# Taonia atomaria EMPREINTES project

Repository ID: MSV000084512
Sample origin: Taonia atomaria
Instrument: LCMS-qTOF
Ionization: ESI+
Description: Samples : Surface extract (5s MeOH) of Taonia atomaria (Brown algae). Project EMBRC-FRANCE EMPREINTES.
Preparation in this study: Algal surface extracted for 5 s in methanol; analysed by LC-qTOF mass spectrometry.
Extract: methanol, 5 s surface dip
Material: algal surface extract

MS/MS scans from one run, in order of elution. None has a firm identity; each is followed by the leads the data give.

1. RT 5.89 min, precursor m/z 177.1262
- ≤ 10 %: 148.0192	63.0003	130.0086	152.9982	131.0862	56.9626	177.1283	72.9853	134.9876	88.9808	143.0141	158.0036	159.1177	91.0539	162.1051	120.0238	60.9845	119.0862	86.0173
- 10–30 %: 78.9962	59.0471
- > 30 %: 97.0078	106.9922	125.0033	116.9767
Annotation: Best ion formula, uncertain: C12H17O+. This spectrum alone may not be enough to confirm it. Much of the strong signal is not assigned to this ion.

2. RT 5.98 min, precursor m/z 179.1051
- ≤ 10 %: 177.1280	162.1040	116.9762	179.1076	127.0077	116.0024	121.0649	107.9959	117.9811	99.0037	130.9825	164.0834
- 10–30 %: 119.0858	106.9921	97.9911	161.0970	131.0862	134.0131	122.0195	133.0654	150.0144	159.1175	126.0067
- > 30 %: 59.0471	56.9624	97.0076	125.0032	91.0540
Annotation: Neutral losses: C2H6O to 133.0654, C2H4O2 to 119.0858. Likely formula C11H14O2 ([M+H]+, ion C11H15O2+). Much of the strong signal is not assigned to this ion.

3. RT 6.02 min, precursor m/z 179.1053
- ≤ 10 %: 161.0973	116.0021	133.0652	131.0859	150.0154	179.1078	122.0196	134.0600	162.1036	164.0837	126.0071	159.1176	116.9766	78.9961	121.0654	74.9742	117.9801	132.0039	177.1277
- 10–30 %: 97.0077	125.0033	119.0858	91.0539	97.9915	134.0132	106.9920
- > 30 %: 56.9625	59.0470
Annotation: Neutral losses: C2H4O2 to 119.0858. Likely formula C11H14O2 ([M+H]+, ion C11H15O2+). Much of the strong signal is not assigned to this ion.

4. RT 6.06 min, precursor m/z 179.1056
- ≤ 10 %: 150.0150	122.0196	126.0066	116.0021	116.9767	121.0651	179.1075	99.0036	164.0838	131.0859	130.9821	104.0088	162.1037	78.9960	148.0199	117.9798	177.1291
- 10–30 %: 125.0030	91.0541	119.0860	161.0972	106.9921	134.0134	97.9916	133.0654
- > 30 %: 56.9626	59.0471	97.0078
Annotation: Neutral losses: H2O to 161.0972, C2H6O to 133.0654, C2H4O2 to 119.0860. Likely formula C11H14O2 ([M+H]+, ion C11H15O2+). Much of the strong signal is not assigned to this ion.

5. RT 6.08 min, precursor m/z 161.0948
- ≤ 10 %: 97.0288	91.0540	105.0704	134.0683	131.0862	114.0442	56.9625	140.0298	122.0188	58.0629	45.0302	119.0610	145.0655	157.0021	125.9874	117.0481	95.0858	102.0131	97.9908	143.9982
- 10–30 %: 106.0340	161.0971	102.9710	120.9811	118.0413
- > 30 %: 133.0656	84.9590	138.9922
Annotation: Fragments: 133.0656 C9H9O+, 91.0540 C7H7+. Best ion formula, uncertain: C11H13O+.

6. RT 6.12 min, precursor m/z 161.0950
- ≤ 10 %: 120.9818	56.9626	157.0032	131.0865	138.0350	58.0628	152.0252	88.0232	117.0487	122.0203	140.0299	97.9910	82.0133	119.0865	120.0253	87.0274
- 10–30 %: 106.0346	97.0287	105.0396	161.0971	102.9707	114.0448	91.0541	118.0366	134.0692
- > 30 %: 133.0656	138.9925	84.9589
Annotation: Neutral losses: C2H4 to 133.0656. Best ion formula, uncertain: C11H13O+. This scan alone may not settle the call. Much of the strong signal is not assigned to this ion.

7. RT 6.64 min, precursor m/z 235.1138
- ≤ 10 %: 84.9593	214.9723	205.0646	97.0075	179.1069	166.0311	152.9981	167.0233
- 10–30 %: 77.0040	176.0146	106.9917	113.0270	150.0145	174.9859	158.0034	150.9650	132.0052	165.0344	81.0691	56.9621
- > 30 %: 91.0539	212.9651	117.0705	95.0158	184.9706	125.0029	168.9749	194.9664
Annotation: Best ion formula, uncertain: C14H19OS+. Much of the strong signal is not assigned to this ion.

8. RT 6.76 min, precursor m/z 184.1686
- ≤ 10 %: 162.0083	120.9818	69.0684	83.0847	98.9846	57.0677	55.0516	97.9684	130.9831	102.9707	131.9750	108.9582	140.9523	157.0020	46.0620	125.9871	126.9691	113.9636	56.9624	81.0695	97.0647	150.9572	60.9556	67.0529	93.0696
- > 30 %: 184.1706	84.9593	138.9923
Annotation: Best ion formula, uncertain: C11H22NO+.

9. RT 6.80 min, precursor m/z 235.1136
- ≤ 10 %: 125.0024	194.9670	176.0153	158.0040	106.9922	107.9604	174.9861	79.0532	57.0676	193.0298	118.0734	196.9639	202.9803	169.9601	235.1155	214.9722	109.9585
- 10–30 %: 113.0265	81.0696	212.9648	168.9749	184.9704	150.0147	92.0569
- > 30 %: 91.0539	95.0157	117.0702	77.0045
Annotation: Main product ions: 117.0702 C9H9+, 91.0539 C7H7+, 81.0696 C6H9+, 79.0532 C6H7+, 77.0045 C2H5OS+. Best ion formula, uncertain: C14H19OS+.

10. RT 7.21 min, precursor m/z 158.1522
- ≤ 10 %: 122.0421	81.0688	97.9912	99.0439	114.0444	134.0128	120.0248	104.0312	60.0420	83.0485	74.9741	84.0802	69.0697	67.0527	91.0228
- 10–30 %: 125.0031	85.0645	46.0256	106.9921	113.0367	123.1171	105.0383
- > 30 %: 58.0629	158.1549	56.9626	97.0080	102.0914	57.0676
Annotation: Neutral losses: H2O + NH3 to 123.1171, C4H8 to 102.0914. Best ion formula, uncertain: C9H20NO+. This scan alone may not settle the call. Much of the strong signal is not assigned to this ion.

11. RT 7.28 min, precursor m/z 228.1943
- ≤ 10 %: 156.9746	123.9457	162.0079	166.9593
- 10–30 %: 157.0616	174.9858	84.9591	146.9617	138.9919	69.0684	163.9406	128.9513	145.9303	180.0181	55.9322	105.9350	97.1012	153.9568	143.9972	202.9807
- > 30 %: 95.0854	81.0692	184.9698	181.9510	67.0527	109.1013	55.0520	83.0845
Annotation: Main product ions: 95.0854 C7H11+, 81.0692 C6H9+. The ion is C13H26NO2+. Much of the strong signal is not assigned to this ion.

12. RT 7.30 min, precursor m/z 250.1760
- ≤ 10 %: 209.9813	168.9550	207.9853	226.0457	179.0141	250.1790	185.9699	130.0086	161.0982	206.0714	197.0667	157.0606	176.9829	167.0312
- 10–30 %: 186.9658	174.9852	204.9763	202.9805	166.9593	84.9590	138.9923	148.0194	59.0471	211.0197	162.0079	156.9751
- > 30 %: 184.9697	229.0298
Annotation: The ion is C13H25NNaO2+. Another ion of the same compound would help confirm this. Much of the strong signal is not assigned to this ion.

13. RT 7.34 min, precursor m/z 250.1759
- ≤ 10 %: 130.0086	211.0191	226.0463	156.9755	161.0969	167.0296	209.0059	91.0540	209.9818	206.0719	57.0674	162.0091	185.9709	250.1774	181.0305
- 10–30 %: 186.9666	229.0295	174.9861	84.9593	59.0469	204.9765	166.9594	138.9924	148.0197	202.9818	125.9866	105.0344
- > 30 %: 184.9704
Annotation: The ion is C13H25NNaO2+. Another ion of the same compound would help confirm this. Much of the strong signal is not assigned to this ion.

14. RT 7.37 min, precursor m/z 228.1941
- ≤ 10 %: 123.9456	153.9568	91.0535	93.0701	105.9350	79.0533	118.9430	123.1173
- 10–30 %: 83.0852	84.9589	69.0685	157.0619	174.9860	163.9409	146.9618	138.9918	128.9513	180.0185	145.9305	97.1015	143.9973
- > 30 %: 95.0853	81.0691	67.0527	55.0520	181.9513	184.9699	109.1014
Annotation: The ion is C13H26NO2+. This scan alone may not settle the call. Much of the strong signal is not assigned to this ion.

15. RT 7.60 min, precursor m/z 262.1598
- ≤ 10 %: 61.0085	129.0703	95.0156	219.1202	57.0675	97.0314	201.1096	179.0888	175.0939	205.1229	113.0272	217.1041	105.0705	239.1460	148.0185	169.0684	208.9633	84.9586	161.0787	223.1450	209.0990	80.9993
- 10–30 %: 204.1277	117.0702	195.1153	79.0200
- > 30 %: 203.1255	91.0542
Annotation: Small ions: 129.0703 C10H9+, 117.0702 C9H9+, 91.0542 C7H7+. Often a marker: 91.0542 (benzyl or tropylium); isomers are possible.

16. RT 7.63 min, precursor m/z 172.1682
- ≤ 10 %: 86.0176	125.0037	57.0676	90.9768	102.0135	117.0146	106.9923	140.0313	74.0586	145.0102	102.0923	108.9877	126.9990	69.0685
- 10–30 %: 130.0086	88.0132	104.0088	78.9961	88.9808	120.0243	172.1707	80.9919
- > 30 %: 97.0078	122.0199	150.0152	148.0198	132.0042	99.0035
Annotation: Best ion formula, uncertain: C10H22NO+. Much of the strong signal is not assigned to this ion.

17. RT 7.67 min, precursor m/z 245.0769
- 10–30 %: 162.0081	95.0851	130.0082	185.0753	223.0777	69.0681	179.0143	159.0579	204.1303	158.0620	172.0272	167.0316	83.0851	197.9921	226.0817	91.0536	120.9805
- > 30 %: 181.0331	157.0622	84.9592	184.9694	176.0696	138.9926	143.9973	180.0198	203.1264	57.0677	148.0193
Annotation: Neutral losses: C6H6 to 167.0316. Best ion formula, uncertain: C12H14NaO4+. Much of the strong signal is not assigned to this ion.

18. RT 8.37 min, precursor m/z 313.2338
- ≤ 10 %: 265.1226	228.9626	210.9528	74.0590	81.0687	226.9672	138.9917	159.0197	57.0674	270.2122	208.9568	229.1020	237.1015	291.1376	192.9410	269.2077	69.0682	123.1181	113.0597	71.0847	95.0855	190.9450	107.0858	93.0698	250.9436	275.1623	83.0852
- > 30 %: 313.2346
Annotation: Small ions: 123.1181 C9H15+, 107.0858 C8H11+, 95.0855 C7H11+, 93.0698 C7H9+, 83.0852 C6H11+, 74.0590 C3H8NO+, 71.0847 C5H11+.

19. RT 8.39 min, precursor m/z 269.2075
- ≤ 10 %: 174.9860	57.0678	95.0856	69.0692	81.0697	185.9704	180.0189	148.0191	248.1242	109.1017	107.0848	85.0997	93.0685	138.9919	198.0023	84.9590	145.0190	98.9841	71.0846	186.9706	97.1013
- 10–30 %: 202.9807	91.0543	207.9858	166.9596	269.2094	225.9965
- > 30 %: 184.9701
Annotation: Small ions: 69.0692 C5H9+.
